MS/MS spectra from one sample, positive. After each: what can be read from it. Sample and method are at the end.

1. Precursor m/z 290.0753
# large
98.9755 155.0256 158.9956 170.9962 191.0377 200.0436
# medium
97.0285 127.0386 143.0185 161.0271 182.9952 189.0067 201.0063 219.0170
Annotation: No confident match or formula. tR 0.2 min.

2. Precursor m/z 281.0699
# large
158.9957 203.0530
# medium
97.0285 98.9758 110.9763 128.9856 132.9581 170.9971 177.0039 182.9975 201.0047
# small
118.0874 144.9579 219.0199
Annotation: Reads as metal adduct ion. (p = 0.52). tR 0.3 min.

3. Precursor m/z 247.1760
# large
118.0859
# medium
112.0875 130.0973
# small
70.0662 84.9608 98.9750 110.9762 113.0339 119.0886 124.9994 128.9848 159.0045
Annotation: Candidate ion formulas, none certain: C10H23N4O3+ (score 0.30, explains 66%). Low-mass fragments fit 118.0859 C5H12NO2+, 70.0662 C4H8N+. tR 0.3 min.

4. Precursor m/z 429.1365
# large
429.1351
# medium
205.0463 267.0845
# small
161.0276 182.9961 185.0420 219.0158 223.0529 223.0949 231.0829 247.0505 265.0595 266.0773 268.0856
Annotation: Tentative composition C17H26NaO11+. (p = 0.83). tR 0.4 min.
Assigned peaks: 185.0420: C6H10NaO5+ | 205.0463: C9H10NaO4+ | 231.0829: C8H16NaO6+ | 266.0773: C11H15NaO6+• | 267.0845: C11H16NaO6+ | 429.1351: precursor

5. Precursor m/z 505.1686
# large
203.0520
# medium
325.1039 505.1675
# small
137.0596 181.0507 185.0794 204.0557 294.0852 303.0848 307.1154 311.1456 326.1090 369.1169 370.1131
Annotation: [M+Na]+ of C23H30O11; a weak lead is Hovetrichoside A, COc1cc(C(CO)C(OC2OC(CO)C(O)C(O)C2O)c2ccc(O)c(OC)c2)ccc1O or something close to it. Likely class: Stilbenes. (p = 0.60). tR 2.9 min.
Assigned peaks: 137.0596: C8H9O2+ | 203.0520: C6H12NaO6+ | 325.1039: C17H18NaO5+ | 505.1675: precursor
Ranked candidates for C23H30O11 [M+Na]+: 60% Hovetrichoside A, COc1cc(C(CO)C(OC2OC(CO)C(O)C(O)C2O)c2ccc(O)c(OC)c2)ccc1O | 40% none of these

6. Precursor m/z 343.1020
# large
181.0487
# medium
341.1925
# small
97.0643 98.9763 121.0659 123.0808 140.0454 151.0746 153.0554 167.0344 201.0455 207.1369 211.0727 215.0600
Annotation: [M+H-H2O]+ of C15H20O10; a weak lead is COc1cc(C(=O)OCC2OC(O)C(O)C(O)C2O)cc(OC)c1O or something close to it. (p = 0.50). tR 3.4 min.
Assigned peaks: 97.0643: C6H9O+ | 123.0808: C8H11O+ | 151.0746: C9H11O2+ | 153.0554: C8H9O3+ | 167.0344: C8H7O4+ | 181.0487: C9H9O4+
Ranked candidates: 43% COc1cc(C(=O)OCC2OC(O)C(O)C(O)C2O)cc(OC)c1O as [M+H-H2O]+ | 6% Benzoic acid + 1O, 2MeO, O-Hex, COc1cc(C(=O)OC2OC(CO)C(O)C(O)C2O)cc(OC)c1O as [M+H-H2O]+ | 5% COc1cc(C(=O)OC2C(O)OC(CO)C(O)C2O)cc(OC)c1O as [M+H-H2O]+ | 5% COc1cc(C(=O)OC2C(O)C(O)OC(CO)C2O)cc(OC)c1O as [M+H-H2O]+ (in silico) | 3% COc1cc2cc(OC)c1OC1OC(COC2=O)C(O)C(O)C1O as [M+H]+ | 38% none of these

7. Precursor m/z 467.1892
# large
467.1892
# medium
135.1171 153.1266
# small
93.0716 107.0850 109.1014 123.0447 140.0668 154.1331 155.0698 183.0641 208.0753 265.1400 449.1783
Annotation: [M+Na]+ of C21H32O10; a weak lead is dihydrophaseic acid 4-O-glucoside, CC(C=CC1(O)C2(C)COC1(C)CC(OC1OC(CO)C(O)C(O)C1O)C2)=CC(=O)O or something close to it. Likely class: Prenol lipids. This ion alone may not settle the call. (p = 0.65). tR 3.5 min.
Assigned peaks: 107.0850: C8H11+ | 109.1014: C8H13+ | 123.0447: C7H7O2+ | 135.1171: C10H15+ | 153.1266: C10H17O+ | 155.0698: C8H11O3+ | 265.1400: C13H22NaO4+ | 449.1783: C21H30NaO9+ | 467.1892: precursor

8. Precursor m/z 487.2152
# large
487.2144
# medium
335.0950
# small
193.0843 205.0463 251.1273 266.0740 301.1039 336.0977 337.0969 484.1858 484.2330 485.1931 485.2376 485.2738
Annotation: Tentative composition C21H36NaO11+. (p = 0.82). tR 3.5 min.
Assigned peaks: 193.0843: C9H14NaO3+ | 205.0463: C9H10NaO4+ | 487.2144: precursor

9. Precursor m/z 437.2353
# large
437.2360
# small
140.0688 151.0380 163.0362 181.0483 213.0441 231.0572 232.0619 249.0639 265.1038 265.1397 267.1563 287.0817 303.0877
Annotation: Composition C18H38NaO10+; not identified further. This ion alone may not settle the call. tR 3.6 min.

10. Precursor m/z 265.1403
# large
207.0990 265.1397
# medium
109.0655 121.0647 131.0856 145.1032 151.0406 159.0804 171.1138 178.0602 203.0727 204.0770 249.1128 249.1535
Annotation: Tentative composition C13H22NaO4+. A better scan would help confirm this. (p = 0.67). tR 3.6 min.
Assigned peaks: 109.0655: C7H9O+ | 121.0647: C8H9O+ | 131.0856: C10H11+ | 159.0804: C11H11O+ | 207.0990: C10H16NaO3+ | 265.1397: precursor

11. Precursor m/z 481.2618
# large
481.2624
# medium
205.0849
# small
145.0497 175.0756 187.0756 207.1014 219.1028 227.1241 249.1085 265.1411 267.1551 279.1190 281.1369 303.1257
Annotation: Likely decaethylene glycol, OCCOCCOCCOCCOCCOCCOCCOCCOCCOCCO (C20H42O11, [M+Na]+). This ion alone may not settle the call. (p = 0.71). tR 3.7 min.
Assigned peaks: 145.0497: C6H9O4+ | 175.0756: C11H11O2+ | 187.0756: C12H11O2+ | 207.1014: C12H15O3+ | 219.1028: C13H15O3+ | 227.1241: C10H20NaO4+ | 481.2624: precursor

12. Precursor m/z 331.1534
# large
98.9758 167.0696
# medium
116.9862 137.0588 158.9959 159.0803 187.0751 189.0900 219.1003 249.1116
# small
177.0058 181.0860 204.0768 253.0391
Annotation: C19H23O5+; most likely C19H22O5 as [M+H]+. No structure assigned. A better scan would help confirm this. (p = 0.86). tR 3.7 min.
Assigned peaks: 137.0588: C8H9O2+ | 159.0803: C11H11O+ | 167.0696: C9H11O3+ | 181.0860: C10H13O3+ | 187.0751: C12H11O2+ | 189.0900: C12H13O2+ | 204.0768: C12H12O3+• | 219.1003: C13H15O3+ | 249.1116: C14H17O4+

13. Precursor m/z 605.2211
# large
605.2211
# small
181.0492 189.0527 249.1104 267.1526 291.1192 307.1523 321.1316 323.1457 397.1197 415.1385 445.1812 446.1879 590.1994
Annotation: Tentative composition C28H38NaO13+. (p = 0.83). tR 3.7 min.
Assigned peaks: 181.0492: C9H9O4+ | 189.0527: C9H10NaO3+ | 445.1812: C22H30NaO8+ | 446.1879: C22H31NaO8+• | 590.1994: C27H35NaO13+• | 605.2211: precursor

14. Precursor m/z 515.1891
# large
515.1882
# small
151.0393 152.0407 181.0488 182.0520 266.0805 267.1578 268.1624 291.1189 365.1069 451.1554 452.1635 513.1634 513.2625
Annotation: Tentative composition C25H32NaO10+. (p = 0.51). tR 3.8 min.
Assigned peaks: 151.0393: C8H7O3+ | 181.0488: C9H9O4+ | 266.0805: C13H14O6+• | 291.1189: C14H20NaO5+ | 451.1554: C20H28NaO10+ | 452.1635: C20H29NaO10+• | 515.1882: precursor

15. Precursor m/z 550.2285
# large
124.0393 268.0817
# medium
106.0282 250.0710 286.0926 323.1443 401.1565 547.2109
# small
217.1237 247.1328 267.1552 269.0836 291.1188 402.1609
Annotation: C27H36NO11+; most likely C27H35NO11 as [M+H]+. No structure assigned. (p = 0.84). tR 3.8 min.
Assigned peaks: 106.0282: C6H4NO+ | 124.0393: C6H6NO2+ | 217.1237: C14H17O2+ | 247.1328: C15H19O3+ | 250.0710: C12H12NO5+ | 268.0817: C12H14NO6+ | 286.0926: C12H16NO7+ | 291.1188: C23H15+ | 323.1443: C24H19O+ | 401.1565: C22H25O7+

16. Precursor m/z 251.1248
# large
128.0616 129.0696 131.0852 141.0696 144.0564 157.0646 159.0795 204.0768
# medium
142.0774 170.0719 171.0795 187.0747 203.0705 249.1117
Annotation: Not annotated. tR 3.8 min.

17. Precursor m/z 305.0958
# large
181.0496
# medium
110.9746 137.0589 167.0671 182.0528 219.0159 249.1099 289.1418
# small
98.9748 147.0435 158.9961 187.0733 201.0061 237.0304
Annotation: No annotation. tR 3.9 min.

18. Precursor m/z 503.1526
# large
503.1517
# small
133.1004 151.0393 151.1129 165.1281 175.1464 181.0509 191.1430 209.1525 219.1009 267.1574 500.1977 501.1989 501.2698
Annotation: Tentative composition C23H28NaO11+. (p = 0.61). tR 4.0 min.
Assigned peaks: 133.1004: C10H13+ | 151.0393: C8H7O3+ | 151.1129: C10H15O+ | 165.1281: C11H17O+ | 181.0509: C9H9O4+ | 191.1430: C13H19O+ | 503.1517: precursor

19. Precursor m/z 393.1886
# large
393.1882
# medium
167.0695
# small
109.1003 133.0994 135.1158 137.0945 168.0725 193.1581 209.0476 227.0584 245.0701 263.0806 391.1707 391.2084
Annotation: Not annotated. tR 4.1 min.

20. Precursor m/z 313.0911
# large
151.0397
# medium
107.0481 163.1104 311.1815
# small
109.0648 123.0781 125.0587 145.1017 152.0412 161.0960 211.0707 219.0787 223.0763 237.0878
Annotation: Mass differences fit C6H10O5 to 151.0397. Low-mass fragments fit 145.1017 C11H13+. tR 4.4 min.

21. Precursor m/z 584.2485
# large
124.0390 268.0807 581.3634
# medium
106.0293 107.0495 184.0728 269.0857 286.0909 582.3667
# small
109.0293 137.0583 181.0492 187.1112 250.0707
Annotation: C31H38NO10+; most likely C31H37NO10 as [M+H]+. No structure assigned. A better scan would help confirm this. (p = 0.90). tR 4.5 min.
Assigned peaks: 106.0293: C6H4NO+ | 107.0495: C7H7O+ | 109.0293: C6H5O2+ | 124.0390: C6H6NO2+ | 181.0492: C9H9O4+ | 184.0728: C9H12O4+• | 187.1112: C13H15O+ | 250.0707: C12H12NO5+ | 268.0807: C12H14NO6+ | 286.0909: C12H16NO7+
Ranked candidates for C31H37NO10 [M+H]+: 18% O=C(OCC1OC(OC(CCc2ccc(O)cc2)CC(O)CCc2ccc(O)cc2)C(O)C(O)C1O)c1cccnc1 (in silico) | 82% none of these

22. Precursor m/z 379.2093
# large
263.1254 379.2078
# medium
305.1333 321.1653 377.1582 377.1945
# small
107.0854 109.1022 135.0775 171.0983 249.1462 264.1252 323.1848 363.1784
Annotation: Tentative composition C19H32NaO6+. (p = 0.71). tR 4.6 min.
Assigned peaks: 107.0854: C8H11+ | 109.1022: C8H13+ | 135.0775: C7H12NaO+ | 171.0983: C7H16NaO3+ | 249.1462: C13H22NaO3+ | 263.1254: C13H20NaO4+ | 321.1653: C16H26NaO5+ | 363.1784: C18H28NaO6+ | 379.2078: precursor
Ranked candidates for C19H32O6 [M+Na]+: 19% Octalactin A, CC(C)C(O)CC1OC1(C)C(=O)C(C)C1CCC(C)C(O)CC(=O)O1 | 81% none of these

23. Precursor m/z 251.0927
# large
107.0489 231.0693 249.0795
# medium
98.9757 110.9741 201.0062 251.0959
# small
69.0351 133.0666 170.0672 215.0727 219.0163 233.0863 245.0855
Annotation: Candidate ion formulas, none certain: C13H16ClN2O+ (score 0.22, explains 56%). tR 4.7 min.

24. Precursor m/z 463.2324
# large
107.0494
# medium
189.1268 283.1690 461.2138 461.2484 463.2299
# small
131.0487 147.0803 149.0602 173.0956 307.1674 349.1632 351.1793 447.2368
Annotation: [M+H]+ of C25H34O8; a weak lead is OCC1OC(OC(CCCCc2ccc(O)cc2)CCc2ccc(O)cc2)C(O)C(O)C1O or something close to it. (p = 0.52). tR 4.7 min.
Assigned peaks: 107.0494: C7H7O+ | 131.0487: C9H7O+ | 147.0803: C10H11O+ | 149.0602: C9H9O2+ | 173.0956: C12H13O+ | 189.1268: C13H17O+ | 283.1690: C19H23O2+ | 349.1632: C19H25O6+ | 351.1793: C19H27O6+ | 463.2299: precursor
Ranked candidates for C25H34O8 [M+H]+: 52% OCC1OC(OC(CCCCc2ccc(O)cc2)CCc2ccc(O)cc2)C(O)C(O)C1O | 3% OCC1OC(Oc2ccc(CCCCC(O)CCc3ccc(O)cc3)cc2)C(O)C(O)C1O | 45% none of these

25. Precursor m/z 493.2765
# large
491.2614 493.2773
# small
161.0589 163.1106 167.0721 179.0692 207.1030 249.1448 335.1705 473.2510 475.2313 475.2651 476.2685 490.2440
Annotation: Unassigned. tR 4.8 min.

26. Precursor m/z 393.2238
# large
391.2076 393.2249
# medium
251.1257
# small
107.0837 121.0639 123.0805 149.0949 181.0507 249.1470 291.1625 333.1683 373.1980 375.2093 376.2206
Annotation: Tentative composition C20H34NaO6+. tR 4.8 min.

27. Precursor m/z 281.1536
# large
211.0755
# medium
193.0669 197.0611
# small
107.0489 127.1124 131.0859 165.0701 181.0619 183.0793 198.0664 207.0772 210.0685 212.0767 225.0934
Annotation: C19H21O2+; most likely C19H20O2 as [M+H]+. No structure assigned. (p = 0.73). tR 4.9 min.
Assigned peaks: 107.0489: C7H7O+ | 127.1124: C8H15O+ | 131.0859: C10H11+ | 165.0701: C13H9+ | 183.0793: C13H11O+ | 197.0611: C13H9O2+ | 211.0755: C14H11O2+

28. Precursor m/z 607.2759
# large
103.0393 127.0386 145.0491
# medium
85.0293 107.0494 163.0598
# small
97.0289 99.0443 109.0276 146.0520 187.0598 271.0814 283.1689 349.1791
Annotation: C31H43O12+; most likely C31H42O12 as [M+H]+. No structure assigned. (p = 0.89). tR 4.9 min.
Assigned peaks: 85.0293: C4H5O2+ | 97.0289: C5H5O2+ | 99.0443: C5H7O2+ | 103.0393: C4H7O3+ | 107.0494: C7H7O+ | 109.0276: C6H5O2+ | 127.0386: C6H7O3+ | 145.0491: C6H9O4+ | 163.0598: C6H11O5+ | 187.0598: C8H11O5+ | 271.0814: C12H15O7+ | 283.1689: C19H23O2+ | 349.1791: C23H25O3+
Ranked candidates for C31H42O12 [M+H]+: 13% CC(O)(CC(=O)O)CC(=O)OCC1OC(OC(CCCCc2ccc(O)cc2)CCc2ccc(O)cc2)C(O)C(O)C1O (in silico) | 87% none of these

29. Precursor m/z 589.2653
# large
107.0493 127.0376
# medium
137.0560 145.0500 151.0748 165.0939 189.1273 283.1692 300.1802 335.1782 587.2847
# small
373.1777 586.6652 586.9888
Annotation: Tentative composition C31H41O11+. tR 4.9 min.

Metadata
Species: Homo sapiens
Mass spectrometer: maXis
Study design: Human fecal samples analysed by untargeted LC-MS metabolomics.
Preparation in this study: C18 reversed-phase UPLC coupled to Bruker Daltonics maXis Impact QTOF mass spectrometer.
Material: feces
Method: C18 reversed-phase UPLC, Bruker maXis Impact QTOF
Dataset: ONR - Human- QTOF
